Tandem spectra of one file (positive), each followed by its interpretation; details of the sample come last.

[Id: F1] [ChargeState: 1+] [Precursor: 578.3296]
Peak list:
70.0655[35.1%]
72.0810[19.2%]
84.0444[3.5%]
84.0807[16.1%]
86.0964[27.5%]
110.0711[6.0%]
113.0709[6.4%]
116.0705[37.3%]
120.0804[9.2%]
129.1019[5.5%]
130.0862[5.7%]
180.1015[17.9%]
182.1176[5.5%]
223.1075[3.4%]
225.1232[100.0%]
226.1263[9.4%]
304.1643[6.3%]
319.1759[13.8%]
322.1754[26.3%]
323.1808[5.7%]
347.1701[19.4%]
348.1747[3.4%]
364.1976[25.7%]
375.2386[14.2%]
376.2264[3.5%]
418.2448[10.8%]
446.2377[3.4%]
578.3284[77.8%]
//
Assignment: Small ions: 120.0804 C8H10N+, 116.0705 C5H10NO2+, 113.0709 C5H9N2O+, 86.0964 C5H12N+, 84.0807 C5H10N+, 72.0810 C4H10N+, 70.0655 C4H8N+. Often a marker: 86.0964 (leucine or isoleucine immonium), 84.0807 (lysine or pipecolate immonium), 70.0655 (proline immonium); isomers are possible. RT = 185 s

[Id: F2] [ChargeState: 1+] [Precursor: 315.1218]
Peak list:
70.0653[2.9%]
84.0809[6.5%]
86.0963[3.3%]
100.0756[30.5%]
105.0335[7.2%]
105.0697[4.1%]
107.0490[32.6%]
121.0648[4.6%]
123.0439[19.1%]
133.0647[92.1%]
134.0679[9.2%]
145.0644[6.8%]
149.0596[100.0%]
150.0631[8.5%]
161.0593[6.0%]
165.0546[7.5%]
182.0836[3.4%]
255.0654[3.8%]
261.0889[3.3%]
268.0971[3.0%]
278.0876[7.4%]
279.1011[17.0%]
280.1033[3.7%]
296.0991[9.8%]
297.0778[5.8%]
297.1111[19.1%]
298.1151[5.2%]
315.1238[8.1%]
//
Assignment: Tentatively 5-Hydroxyenterolactone, O=C1OCC(Cc2cccc(O)c2)C1Cc1cc(O)cc(O)c1 or a related isomer (C18H18O5, [M+H]+). Class: Furanoid lignans. RT = 182 s.
Possible structures for C18H18O5 [M+H]+ (probability): 4-Hydroxyenterolactone, O=C1OCC(Cc2cccc(O)c2)C1Cc1ccc(O)c(O)c1 (7%) | 4'-Hydroxyenterolactone, O=C1OCC(Cc2ccc(O)c(O)c2)C1Cc1cccc(O)c1 (5%) | 5-Hydroxyenterolactone, O=C1OCC(Cc2cccc(O)c2)C1Cc1cc(O)cc(O)c1 (4%) | 6'-Hydroxyenterolactone, O=C1OCC(Cc2cc(O)ccc2O)C1Cc1cccc(O)c1 (3%) | none of these (81%)
Assigned peaks: 315.1238 = C18H19O5+ precursor | 297.1111 = C18H17O4+ | 279.1011 = C18H15O3+ | 165.0546 = C9H9O3+ | 161.0593 = C10H9O2+ | 149.0596 = C9H9O2+ | 145.0644 = C10H9O+ | 133.0647 = C9H9O+ | 123.0439 = C7H7O2+ | 121.0648 = C8H9O+ | 107.0490 = C7H7O+ | 105.0697 = C8H9+ | 105.0335 = C7H5O+

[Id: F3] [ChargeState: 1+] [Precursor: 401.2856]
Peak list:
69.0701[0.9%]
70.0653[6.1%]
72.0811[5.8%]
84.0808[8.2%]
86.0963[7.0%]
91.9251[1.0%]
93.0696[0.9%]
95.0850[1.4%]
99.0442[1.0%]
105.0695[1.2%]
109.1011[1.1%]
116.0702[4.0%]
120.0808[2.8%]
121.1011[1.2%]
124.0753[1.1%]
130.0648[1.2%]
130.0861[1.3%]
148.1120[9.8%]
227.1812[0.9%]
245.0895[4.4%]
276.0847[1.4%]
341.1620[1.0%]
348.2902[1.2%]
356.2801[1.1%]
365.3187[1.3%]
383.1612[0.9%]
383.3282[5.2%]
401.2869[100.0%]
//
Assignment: Tentative composition C17H41N2O8+. Another ion of the same compound would help confirm this. RT = 183 s.
Assigned peaks: 401.2869 = C17H41N2O8+ precursor | 148.1120 = C10H14N+ | 130.0648 = C9H8N+ | 124.0753 = C7H10NO+ | 121.1011 = C9H13+ | 120.0808 = C8H10N+ | 116.0702 = C5H10NO2+ | 109.1011 = C8H13+ | 105.0695 = C8H9+ | 99.0442 = C5H7O2+ | 95.0850 = C7H11+ | 93.0696 = C7H9+ | 86.0963 = C5H12N+ | 84.0808 = C5H10N+ | 72.0811 = C4H10N+ | 70.0653 = C4H8N+ | 69.0701 = C5H9+

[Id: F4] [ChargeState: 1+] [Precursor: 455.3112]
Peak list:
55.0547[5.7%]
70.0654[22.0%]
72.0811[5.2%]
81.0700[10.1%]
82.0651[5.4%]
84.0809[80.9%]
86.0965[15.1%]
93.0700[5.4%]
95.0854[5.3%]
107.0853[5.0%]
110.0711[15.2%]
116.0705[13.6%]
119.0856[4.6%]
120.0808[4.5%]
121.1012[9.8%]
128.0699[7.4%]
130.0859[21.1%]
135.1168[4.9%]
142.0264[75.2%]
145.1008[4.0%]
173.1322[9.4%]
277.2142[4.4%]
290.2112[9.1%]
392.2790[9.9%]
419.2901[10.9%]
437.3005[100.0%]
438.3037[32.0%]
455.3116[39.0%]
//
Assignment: Neutral losses: H2O to 437.3005, 2 H2O to 419.2901. Small ions: 173.1322 C13H17+, 121.1012 C9H13+, 116.0705 C5H10NO2+, 107.0853 C8H11+, 95.0854 C7H11+, 93.0700 C7H9+, 86.0965 C5H12N+, 84.0809 C5H10N+, 82.0651 C5H8N+, 81.0700 C6H9+, 72.0811 C4H10N+, 70.0654 C4H8N+, 55.0547 C4H7+. Often a marker: 86.0965 (leucine or isoleucine immonium), 84.0809 (lysine or pipecolate immonium), 70.0654 (proline immonium); isomers are possible. RT = 192 s

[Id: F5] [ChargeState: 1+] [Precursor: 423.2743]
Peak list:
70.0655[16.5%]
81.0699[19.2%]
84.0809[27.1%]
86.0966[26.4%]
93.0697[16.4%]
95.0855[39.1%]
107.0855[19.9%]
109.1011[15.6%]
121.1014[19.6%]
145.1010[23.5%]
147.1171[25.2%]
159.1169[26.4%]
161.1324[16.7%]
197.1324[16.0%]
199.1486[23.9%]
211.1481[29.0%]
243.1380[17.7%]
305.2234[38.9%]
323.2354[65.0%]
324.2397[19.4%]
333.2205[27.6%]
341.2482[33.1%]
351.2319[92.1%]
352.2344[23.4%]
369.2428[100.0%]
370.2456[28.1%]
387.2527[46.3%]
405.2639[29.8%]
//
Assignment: Formula candidates: C25H35N4O2+ (91% of fragment height). Neutral losses: H2O to 405.2639, 2 H2O to 387.2527, 3 H2O to 369.2428. Small ions: 161.1324 C12H17+, 159.1169 C12H15+, 147.1171 C11H15+, 145.1010 C11H13+, 121.1014 C9H13+, 109.1011 C8H13+, 107.0855 C8H11+, 95.0855 C7H11+, 93.0697 C7H9+, 86.0966 C5H12N+, 84.0809 C5H10N+, 81.0699 C6H9+, 70.0655 C4H8N+. Often a marker: 84.0809 (lysine or pipecolate immonium), 70.0655 (proline immonium); isomers are possible. RT = 192 s

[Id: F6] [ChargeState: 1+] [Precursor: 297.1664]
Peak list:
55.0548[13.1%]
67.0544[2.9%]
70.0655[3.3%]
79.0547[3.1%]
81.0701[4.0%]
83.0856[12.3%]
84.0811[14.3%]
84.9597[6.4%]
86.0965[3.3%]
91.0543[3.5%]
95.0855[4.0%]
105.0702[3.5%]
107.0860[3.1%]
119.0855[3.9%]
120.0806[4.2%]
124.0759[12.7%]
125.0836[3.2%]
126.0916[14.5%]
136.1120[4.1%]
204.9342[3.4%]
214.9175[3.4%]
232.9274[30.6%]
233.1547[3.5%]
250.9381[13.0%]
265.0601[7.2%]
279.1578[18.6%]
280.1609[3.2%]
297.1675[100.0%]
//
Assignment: Small ions: 119.0855 C9H11+, 107.0860 C8H11+, 105.0702 C8H9+, 95.0855 C7H11+, 91.0543 C7H7+, 86.0965 C5H12N+, 84.0811 C5H10N+, 83.0856 C6H11+, 81.0701 C6H9+, 79.0547 C6H7+, 70.0655 C4H8N+, 67.0544 C5H7+, 55.0548 C4H7+. Often a marker: 84.0811 (lysine or pipecolate immonium); isomers are possible. RT = 193 s

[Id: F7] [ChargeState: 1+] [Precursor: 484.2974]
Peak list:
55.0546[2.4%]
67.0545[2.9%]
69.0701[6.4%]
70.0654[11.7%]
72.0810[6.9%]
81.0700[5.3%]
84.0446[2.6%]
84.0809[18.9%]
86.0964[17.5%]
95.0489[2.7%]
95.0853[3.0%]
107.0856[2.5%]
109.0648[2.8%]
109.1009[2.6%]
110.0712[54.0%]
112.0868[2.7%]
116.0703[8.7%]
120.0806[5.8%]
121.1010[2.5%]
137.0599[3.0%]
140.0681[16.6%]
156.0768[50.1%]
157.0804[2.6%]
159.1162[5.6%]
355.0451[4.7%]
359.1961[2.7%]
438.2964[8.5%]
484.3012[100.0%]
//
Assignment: Tentative composition C24H42N3O7+. A better scan would help confirm this. RT = 184 s.
Assigned peaks: 484.3012 = C24H42N3O7+ precursor | 438.2964 = C23H40N3O5+ | 159.1162 = C12H15+ | 156.0768 = C6H10N3O2+ | 137.0599 = C8H9O2+ | 121.1010 = C9H13+ | 120.0806 = C8H10N+ | 116.0703 = C5H10NO2+ | 112.0868 = C5H10N3+ | 110.0712 = C5H8N3+ | 109.1009 = C8H13+ | 109.0648 = C7H9O+ | 107.0856 = C8H11+ | 95.0853 = C7H11+ | 95.0489 = C6H7O+ | 86.0964 = C5H12N+ | 84.0809 = C5H10N+ | 84.0446 = C4H6NO+ | 81.0700 = C6H9+ | 72.0810 = C4H10N+ | 70.0654 = C4H8N+ | 69.0701 = C5H9+ | 67.0545 = C5H7+ | 55.0546 = C4H7+

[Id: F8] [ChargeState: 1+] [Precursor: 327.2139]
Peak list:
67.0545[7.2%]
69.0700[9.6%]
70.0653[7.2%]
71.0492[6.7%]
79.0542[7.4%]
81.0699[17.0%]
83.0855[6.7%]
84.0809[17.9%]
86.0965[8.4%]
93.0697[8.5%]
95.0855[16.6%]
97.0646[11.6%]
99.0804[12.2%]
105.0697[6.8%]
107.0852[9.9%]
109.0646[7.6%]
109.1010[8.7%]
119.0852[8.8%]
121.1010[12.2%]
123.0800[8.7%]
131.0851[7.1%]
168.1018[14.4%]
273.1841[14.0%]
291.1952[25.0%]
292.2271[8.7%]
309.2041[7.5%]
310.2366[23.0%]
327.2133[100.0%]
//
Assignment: Neutral losses: H2O to 309.2041. Small ions: 131.0851 C10H11+, 121.1010 C9H13+, 119.0852 C9H11+, 109.1010 C8H13+, 107.0852 C8H11+, 105.0697 C8H9+, 95.0855 C7H11+, 93.0697 C7H9+, 86.0965 C5H12N+, 84.0809 C5H10N+, 83.0855 C6H11+, 81.0699 C6H9+, 79.0542 C6H7+, 70.0653 C4H8N+, 69.0700 C5H9+, 67.0545 C5H7+. Often a marker: 86.0965 (leucine or isoleucine immonium), 84.0809 (lysine or pipecolate immonium), 70.0653 (proline immonium); isomers are possible. RT = 184 s

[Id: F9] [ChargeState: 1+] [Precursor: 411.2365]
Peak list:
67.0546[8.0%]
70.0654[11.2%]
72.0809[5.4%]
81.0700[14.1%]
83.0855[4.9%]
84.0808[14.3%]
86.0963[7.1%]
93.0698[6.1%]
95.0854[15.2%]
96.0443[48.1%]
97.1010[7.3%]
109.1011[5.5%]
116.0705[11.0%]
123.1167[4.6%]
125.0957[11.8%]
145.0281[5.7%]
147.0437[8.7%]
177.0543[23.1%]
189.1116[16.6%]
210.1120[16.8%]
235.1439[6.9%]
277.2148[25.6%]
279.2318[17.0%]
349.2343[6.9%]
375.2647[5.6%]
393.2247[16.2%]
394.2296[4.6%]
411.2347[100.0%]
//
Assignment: Neutral losses: H2O to 393.2247. Small ions: 123.1167 C9H15+, 116.0705 C5H10NO2+, 109.1011 C8H13+, 97.1010 C7H13+, 95.0854 C7H11+, 93.0698 C7H9+, 86.0963 C5H12N+, 84.0808 C5H10N+, 83.0855 C6H11+, 81.0700 C6H9+, 72.0809 C4H10N+, 70.0654 C4H8N+, 67.0546 C5H7+. Often a marker: 84.0808 (lysine or pipecolate immonium), 70.0654 (proline immonium); isomers are possible. RT = 190 s

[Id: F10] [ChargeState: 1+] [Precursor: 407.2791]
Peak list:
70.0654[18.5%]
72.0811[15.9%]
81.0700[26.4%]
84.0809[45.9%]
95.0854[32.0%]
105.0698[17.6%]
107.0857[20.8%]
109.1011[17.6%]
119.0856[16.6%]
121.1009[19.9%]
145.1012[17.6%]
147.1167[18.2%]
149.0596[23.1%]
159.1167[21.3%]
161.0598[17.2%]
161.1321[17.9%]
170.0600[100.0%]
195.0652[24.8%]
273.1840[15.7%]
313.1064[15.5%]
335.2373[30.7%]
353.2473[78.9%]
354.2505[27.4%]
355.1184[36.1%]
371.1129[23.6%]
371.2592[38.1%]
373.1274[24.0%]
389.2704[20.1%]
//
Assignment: Formula candidates: C25H35N4O+ (71% of fragment height). Neutral losses: H2O to 389.2704, 2 H2O to 371.2592, 3 H2O to 353.2473. Small ions: 161.1321 C12H17+, 159.1167 C12H15+, 147.1167 C11H15+, 145.1012 C11H13+, 121.1009 C9H13+, 119.0856 C9H11+, 109.1011 C8H13+, 107.0857 C8H11+, 105.0698 C8H9+, 95.0854 C7H11+, 84.0809 C5H10N+, 81.0700 C6H9+, 72.0811 C4H10N+, 70.0654 C4H8N+. Often a marker: 84.0809 (lysine or pipecolate immonium), 70.0654 (proline immonium); isomers are possible. RT = 192 s

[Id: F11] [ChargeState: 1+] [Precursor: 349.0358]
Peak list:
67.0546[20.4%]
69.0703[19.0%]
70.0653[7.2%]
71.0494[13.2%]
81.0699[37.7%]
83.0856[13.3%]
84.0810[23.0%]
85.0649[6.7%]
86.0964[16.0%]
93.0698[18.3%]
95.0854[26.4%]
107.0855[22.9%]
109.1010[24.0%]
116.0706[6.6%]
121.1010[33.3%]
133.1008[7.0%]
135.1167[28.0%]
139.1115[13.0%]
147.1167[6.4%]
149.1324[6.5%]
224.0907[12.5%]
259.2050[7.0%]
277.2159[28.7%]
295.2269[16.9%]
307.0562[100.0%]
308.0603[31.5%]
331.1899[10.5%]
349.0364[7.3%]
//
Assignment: Small ions: 147.1167 C11H15+, 135.1167 C10H15+, 133.1008 C10H13+, 121.1010 C9H13+, 116.0706 C5H10NO2+, 109.1010 C8H13+, 107.0855 C8H11+, 95.0854 C7H11+, 93.0698 C7H9+, 86.0964 C5H12N+, 84.0810 C5H10N+, 83.0856 C6H11+, 81.0699 C6H9+, 71.0494 C4H7O+, 70.0653 C4H8N+, 69.0703 C5H9+, 67.0546 C5H7+. Often a marker: 86.0964 (leucine or isoleucine immonium), 84.0810 (lysine or pipecolate immonium); isomers are possible. RT = 189 s

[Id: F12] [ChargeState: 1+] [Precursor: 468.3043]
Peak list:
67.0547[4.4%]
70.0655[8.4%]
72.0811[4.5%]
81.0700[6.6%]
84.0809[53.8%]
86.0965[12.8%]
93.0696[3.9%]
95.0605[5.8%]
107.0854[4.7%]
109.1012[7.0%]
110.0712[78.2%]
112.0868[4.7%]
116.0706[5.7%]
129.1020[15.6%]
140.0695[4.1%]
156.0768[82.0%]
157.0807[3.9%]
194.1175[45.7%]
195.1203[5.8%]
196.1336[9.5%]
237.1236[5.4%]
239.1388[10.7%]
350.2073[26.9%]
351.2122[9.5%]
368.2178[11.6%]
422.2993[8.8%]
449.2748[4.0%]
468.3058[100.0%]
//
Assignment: Formula candidates: C24H42N3O6+ (96% of fragment height). Neutral losses: CH2O2 to 422.2993. Small ions: 116.0706 C5H10NO2+, 109.1012 C8H13+, 107.0854 C8H11+, 95.0605 C5H7N2+, 86.0965 C5H12N+, 84.0809 C5H10N+, 81.0700 C6H9+, 72.0811 C4H10N+, 70.0655 C4H8N+, 67.0547 C5H7+. Often a marker: 86.0965 (leucine or isoleucine immonium), 84.0809 (lysine or pipecolate immonium); isomers are possible. RT = 187 s

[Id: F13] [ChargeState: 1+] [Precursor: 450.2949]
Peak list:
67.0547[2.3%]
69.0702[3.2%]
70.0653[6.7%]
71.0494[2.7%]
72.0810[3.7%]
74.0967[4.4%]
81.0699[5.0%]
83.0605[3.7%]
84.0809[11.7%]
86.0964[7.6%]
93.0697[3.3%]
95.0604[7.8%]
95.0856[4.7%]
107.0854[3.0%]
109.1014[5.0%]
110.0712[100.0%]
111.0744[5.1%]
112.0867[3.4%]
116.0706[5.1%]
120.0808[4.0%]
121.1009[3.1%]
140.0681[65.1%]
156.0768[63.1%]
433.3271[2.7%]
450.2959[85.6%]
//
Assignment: Composition C24H40N3O5+; not identified further. Class: Carboxylic acids and derivatives. A better scan would help confirm this. RT = 189 s.
Assigned peaks: 450.2959 = C24H40N3O5+ precursor | 156.0768 = C6H10N3O2+ | 120.0808 = C8H10N+ | 116.0706 = C5H10NO2+ | 110.0712 = C5H8N3+ | 109.1014 = C8H13+ | 95.0856 = C7H11+ | 95.0604 = C5H7N2+ | 86.0964 = C5H12N+ | 84.0809 = C5H10N+ | 81.0699 = C6H9+ | 74.0967 = C4H12N+ | 70.0653 = C4H8N+

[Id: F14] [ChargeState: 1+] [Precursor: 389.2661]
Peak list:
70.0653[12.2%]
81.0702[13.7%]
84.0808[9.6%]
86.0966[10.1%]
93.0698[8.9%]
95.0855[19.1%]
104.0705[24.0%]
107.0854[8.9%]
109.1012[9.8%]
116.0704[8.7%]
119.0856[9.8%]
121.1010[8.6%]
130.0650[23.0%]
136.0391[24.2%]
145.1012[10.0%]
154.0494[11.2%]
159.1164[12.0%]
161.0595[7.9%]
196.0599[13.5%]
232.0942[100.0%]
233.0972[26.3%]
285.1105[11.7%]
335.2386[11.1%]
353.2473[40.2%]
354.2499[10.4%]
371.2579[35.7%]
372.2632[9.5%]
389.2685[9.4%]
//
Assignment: Small ions: 159.1164 C12H15+, 145.1012 C11H13+, 130.0650 C9H8N+, 121.1010 C9H13+, 119.0856 C9H11+, 116.0704 C5H10NO2+, 109.1012 C8H13+, 107.0854 C8H11+, 104.0705 C4H10NO2+, 95.0855 C7H11+, 93.0698 C7H9+, 86.0966 C5H12N+, 84.0808 C5H10N+, 81.0702 C6H9+, 70.0653 C4H8N+. Often a marker: 130.0650 (indole methylene); isomers are possible. RT = 190 s

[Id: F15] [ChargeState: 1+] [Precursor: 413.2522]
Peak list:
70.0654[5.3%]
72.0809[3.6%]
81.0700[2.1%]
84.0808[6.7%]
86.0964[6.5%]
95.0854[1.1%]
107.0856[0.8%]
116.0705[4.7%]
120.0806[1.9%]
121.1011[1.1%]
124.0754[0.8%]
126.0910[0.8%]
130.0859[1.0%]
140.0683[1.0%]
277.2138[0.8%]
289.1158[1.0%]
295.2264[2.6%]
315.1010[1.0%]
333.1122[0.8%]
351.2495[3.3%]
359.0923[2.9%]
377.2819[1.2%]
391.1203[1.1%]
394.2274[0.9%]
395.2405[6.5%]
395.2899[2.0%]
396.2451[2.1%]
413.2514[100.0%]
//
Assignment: Neutral losses: H2O to 395.2405. Small ions: 121.1011 C9H13+, 120.0806 C8H10N+, 116.0705 C5H10NO2+, 107.0856 C8H11+, 95.0854 C7H11+, 86.0964 C5H12N+, 84.0808 C5H10N+, 81.0700 C6H9+, 72.0809 C4H10N+, 70.0654 C4H8N+. Often a marker: 120.0806 (phenylalanine immonium), 86.0964 (leucine or isoleucine immonium), 84.0808 (lysine or pipecolate immonium); isomers are possible. RT = 182 s

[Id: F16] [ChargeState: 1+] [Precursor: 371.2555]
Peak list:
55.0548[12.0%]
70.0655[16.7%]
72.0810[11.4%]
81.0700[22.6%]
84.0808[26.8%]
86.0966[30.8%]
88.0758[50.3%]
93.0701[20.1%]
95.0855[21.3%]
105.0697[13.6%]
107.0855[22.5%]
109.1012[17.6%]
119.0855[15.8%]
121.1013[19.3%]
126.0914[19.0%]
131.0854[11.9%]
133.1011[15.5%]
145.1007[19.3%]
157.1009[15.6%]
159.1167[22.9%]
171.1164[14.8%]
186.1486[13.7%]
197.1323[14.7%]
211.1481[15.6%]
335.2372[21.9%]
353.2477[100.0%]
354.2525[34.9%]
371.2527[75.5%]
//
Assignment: Small ions: 171.1164 C13H15+, 159.1167 C12H15+, 157.1009 C12H13+, 145.1007 C11H13+, 133.1011 C10H13+, 131.0854 C10H11+, 121.1013 C9H13+, 119.0855 C9H11+, 109.1012 C8H13+, 107.0855 C8H11+, 105.0697 C8H9+, 95.0855 C7H11+, 93.0701 C7H9+, 88.0758 C4H10NO+, 86.0966 C5H12N+, 84.0808 C5H10N+, 81.0700 C6H9+, 72.0810 C4H10N+, 70.0655 C4H8N+, 55.0548 C4H7+. Often a marker: 86.0966 (leucine or isoleucine immonium), 84.0808 (lysine or pipecolate immonium), 70.0655 (proline immonium); isomers are possible. RT = 191 s

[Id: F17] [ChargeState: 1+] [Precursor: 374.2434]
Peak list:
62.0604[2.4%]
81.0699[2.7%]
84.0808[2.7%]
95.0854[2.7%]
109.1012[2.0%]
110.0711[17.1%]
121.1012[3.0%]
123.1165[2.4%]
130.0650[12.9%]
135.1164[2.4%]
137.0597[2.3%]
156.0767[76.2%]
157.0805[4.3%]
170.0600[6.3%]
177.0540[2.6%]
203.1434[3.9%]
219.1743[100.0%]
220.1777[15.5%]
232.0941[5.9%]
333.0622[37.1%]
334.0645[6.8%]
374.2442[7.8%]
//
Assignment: Ion C21H32N3O3+, likely [M+H]+ of C21H31N3O3; structure open. RT = 189 s.
Possible structures for C21H31N3O3 [M+H]+ (probability): CC(C)(C)c1cc(CNC(Cc2cnc[nH]2)C(=O)O)cc(C(C)(C)C)c1O (in silico) (12%) | CC(C)=CCCC(C)=CCCC(C)=CC(=O)NC(Cc1cnc[nH]1)C(=O)O (in silico) (3%) | none of these (85%)
Assigned peaks: 374.2442 = C21H32N3O3+ precursor | 219.1743 = C15H23O+ | 170.0600 = C11H8NO+ | 156.0767 = C6H10N3O2+ | 130.0650 = C9H8N+ | 110.0711 = C5H8N3+

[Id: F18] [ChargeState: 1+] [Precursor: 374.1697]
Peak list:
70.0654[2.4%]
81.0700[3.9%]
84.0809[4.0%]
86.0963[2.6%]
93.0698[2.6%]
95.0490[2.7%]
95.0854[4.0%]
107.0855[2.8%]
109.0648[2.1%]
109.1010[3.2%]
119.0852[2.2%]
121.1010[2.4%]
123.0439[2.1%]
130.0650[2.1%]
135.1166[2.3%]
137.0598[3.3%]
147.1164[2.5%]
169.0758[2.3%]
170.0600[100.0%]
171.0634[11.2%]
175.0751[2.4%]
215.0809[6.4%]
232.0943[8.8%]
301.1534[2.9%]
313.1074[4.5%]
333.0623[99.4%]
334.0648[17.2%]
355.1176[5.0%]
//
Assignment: Tentative composition C19H24N3O5+. A better scan would help confirm this. Some main peaks are unassigned, so the spectrum may be mixed. RT = 184 s

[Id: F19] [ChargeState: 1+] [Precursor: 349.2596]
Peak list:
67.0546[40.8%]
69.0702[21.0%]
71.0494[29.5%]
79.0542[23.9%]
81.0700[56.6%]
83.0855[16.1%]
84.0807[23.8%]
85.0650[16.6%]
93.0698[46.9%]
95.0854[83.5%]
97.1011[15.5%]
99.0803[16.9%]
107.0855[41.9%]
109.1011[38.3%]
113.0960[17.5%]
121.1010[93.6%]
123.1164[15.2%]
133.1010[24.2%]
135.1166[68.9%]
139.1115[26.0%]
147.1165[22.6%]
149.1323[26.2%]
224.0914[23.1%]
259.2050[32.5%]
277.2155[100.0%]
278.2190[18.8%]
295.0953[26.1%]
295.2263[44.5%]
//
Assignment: Formula candidates: C19H33N4O2+ (92% of fragment height). Small ions: 149.1323 C11H17+, 147.1165 C11H15+, 135.1166 C10H15+, 133.1010 C10H13+, 123.1164 C9H15+, 121.1010 C9H13+, 109.1011 C8H13+, 107.0855 C8H11+, 97.1011 C7H13+, 95.0854 C7H11+, 93.0698 C7H9+, 85.0650 C5H9O+, 84.0807 C5H10N+, 83.0855 C6H11+, 81.0700 C6H9+, 79.0542 C6H7+, 69.0702 C5H9+, 67.0546 C5H7+. Often a marker: 84.0807 (lysine or pipecolate immonium); isomers are possible. RT = 182 s

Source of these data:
Sample origin: Mus musculus
Instrument: Q Exactive
Preparation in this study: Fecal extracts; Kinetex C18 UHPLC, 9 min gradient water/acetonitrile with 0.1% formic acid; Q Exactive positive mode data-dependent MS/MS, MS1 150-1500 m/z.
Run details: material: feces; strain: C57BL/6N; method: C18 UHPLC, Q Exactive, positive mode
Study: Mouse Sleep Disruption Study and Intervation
